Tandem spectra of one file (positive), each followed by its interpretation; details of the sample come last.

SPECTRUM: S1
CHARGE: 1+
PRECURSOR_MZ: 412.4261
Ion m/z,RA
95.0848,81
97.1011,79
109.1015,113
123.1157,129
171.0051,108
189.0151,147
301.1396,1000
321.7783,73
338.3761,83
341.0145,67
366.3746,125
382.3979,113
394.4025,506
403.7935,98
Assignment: Fragments with one fitting formula: 109.1015 C8H13+, 97.1011 C7H13+, 95.0848 C7H11+. RT = 50.2 min

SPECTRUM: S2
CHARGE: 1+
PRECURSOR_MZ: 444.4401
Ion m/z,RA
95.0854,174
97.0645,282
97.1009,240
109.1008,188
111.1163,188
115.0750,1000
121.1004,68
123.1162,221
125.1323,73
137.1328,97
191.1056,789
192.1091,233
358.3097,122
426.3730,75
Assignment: Ion formula probably C27H58NO3+. A better scan would help confirm this. (p = 0.78). RT = 50.6 min.
Annotated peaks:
  m/z 137.1328 C10H17+
  m/z 125.1323 C9H17+
  m/z 123.1162 C9H15+
  m/z 121.1004 C9H13+
  m/z 115.0750 C6H11O2+
  m/z 111.1163 C8H15+
  m/z 109.1008 C8H13+
  m/z 97.1009 C7H13+
  m/z 97.0645 C6H9O+
  m/z 95.0854 C7H11+

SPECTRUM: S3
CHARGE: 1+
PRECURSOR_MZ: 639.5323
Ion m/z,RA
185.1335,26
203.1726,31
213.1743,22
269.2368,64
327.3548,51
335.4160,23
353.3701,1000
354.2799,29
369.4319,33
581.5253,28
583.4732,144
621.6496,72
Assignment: Composition C42H71O4+; not identified further. A better scan would help confirm this. Much of the strong signal is not assigned to this ion. RT = 50.6 min

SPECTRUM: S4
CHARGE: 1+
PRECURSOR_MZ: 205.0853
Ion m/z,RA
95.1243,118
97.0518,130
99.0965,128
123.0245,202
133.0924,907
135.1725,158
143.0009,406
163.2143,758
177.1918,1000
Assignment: Composition C12H13O3+; not identified further. A better scan would help confirm this. Much of the strong signal is not assigned to this ion. RT = 50.6 min

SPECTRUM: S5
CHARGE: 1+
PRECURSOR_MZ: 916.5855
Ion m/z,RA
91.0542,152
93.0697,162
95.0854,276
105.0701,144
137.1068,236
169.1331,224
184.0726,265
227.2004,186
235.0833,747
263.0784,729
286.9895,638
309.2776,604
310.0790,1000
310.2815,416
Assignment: Fragments with one fitting formula: 137.1068 C8H13N2+, 105.0701 C8H9+, 95.0854 C7H11+, 93.0697 C7H9+, 91.0542 C7H7+. Often a marker: 91.0542 (benzyl or tropylium); isomers are possible. RT = 50.7 min

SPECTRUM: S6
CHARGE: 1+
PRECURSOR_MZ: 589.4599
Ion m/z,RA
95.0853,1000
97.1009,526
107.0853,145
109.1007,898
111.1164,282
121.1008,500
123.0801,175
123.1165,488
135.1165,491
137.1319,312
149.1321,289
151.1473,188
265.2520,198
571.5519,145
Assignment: Fragments with one fitting formula: 151.1473 C11H19+, 149.1321 C11H17+, 137.1319 C10H17+, 135.1165 C10H15+, 123.1165 C9H15+, 121.1008 C9H13+, 111.1164 C8H15+, 109.1007 C8H13+, 107.0853 C8H11+, 97.1009 C7H13+, 95.0853 C7H11+. Formula candidates: C40H61O3+ (score 0.36, explains 87%). RT = 51.0 min

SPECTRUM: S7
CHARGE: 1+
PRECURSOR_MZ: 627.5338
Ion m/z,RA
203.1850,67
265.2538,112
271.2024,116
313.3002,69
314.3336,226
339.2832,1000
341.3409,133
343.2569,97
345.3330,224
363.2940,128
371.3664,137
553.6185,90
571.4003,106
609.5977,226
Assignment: Ion formula probably C41H71O4+. RT = 51.1 min

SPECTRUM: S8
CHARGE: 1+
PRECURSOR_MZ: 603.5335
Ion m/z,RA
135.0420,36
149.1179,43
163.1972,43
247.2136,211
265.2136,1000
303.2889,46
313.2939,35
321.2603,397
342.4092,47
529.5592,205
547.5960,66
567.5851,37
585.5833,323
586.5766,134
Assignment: Ion formula probably C39H71O4+. RT = 51.2 min

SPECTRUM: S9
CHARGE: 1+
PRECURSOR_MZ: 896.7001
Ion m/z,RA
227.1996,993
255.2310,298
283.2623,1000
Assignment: [M+NH4]+ of C48H94O13; a weak lead is CCCCCCCCCCCCCCCC(=O)OCCOCCOCCOCCOCCOCCOCCOCCOCCOCCOC(=O)CCCCCCCCCCC or something close to it. (p = 0.62). RT = 51.3 min.
Chance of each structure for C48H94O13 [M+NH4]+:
  CCCCCCCCCCCCCCCC(=O)OCCOCCOCCOCCOCCOCCOCCOCCOCCOCCOC(=O)CCCCCCCCCCC 62%
  other 38%
Annotated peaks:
  m/z 283.2623 C18H35O2+
  m/z 255.2310 C16H31O2+
  m/z 227.1996 C14H27O2+

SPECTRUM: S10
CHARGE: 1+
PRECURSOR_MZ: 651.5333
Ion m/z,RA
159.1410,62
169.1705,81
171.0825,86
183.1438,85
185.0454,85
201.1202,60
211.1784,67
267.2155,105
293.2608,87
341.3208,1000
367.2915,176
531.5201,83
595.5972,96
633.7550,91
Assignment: C43H71O4+; most likely C43H72O5 as [M+H-H2O]+. No structure assigned. Class: Glycerolipids. A better scan would help confirm this. (p = 0.88). RT = 51.4 min.
Annotated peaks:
  m/z 341.3208 C25H41+

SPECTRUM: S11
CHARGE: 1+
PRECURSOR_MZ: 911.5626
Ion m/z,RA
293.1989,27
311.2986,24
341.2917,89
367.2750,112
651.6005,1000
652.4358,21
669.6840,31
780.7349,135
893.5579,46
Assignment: C49H84O13P+; most likely C49H83O13P as [M+H]+. No structure assigned. A better scan would help confirm this. (p = 0.87). RT = 51.6 min.
Annotated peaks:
  m/z 893.5579 C49H82O12P+ (H2O lost)

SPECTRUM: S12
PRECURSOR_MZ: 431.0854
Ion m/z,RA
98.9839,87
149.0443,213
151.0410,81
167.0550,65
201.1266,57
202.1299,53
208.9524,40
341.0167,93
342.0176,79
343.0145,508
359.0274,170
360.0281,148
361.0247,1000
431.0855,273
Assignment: Reads as metal adduct ion. (p = 0.54). RT = 51.6 min

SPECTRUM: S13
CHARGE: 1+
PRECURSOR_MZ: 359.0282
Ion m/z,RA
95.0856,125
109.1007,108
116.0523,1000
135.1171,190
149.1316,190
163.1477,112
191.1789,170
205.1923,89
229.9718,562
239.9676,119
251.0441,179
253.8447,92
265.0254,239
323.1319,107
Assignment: Fragments with one fitting formula: 135.1171 C10H15+, 109.1007 C8H13+, 95.0856 C7H11+. RT = 51.7 min

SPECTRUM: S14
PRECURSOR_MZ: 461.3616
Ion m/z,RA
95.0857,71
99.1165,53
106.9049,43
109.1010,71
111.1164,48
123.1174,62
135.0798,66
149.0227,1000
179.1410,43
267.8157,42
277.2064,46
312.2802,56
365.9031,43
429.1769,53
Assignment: C29H49O4+; most likely C29H48O4 as [M+H]+. No structure assigned. (p = 0.86). RT = 52.0 min.
Chance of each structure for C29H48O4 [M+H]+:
  1-O-decyl 2-O-undecyl benzene-1,2-dicarboxylate, CCCCCCCCCCCOC(=O)c1ccccc1C(=O)OCCCCCCCCCC 19%
  2-henicosoxycarbonylbenzoic acid, CCCCCCCCCCCCCCCCCCCCCOC(=O)c1ccccc1C(=O)O 7%
  1-O-decyl 2-O-(9-methyldecyl) benzene-1,2-dicarboxylate, CCCCCCCCCCOC(=O)c1ccccc1C(=O)OCCCCCCCCC(C)C 3%
  other 71%
Annotated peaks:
  m/z 149.0227 C8H5O3+
  m/z 135.0798 C9H11O+
  m/z 123.1174 C9H15+
  m/z 111.1164 C8H15+
  m/z 109.1010 C8H13+
  m/z 99.1165 C7H15+
  m/z 95.0857 C7H11+

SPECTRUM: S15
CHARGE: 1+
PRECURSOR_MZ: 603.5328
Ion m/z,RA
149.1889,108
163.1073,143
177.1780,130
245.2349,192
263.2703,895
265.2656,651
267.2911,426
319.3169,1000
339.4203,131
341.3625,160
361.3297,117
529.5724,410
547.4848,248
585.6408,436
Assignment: Composition C39H71O4+; not identified further. A better scan would help confirm this. RT = 52.2 min

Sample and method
Species: Homo sapiens
Mass spectrometer: LTQ Orbitrap Velos
Preparation in this study: MPLEx chloroform/methanol extraction of cells, lipid (organic) phase dried; LC-MS/MS lipidomics in positive mode on a C18 HSS T3 column, LTQ Orbitrap Velos.
Run details: time: 36 h; method: lipidomics LC-MS/MS, HSST3 column, positive mode; material: primary lung fibroblasts; treatment: icMERS-CoV infection
Project: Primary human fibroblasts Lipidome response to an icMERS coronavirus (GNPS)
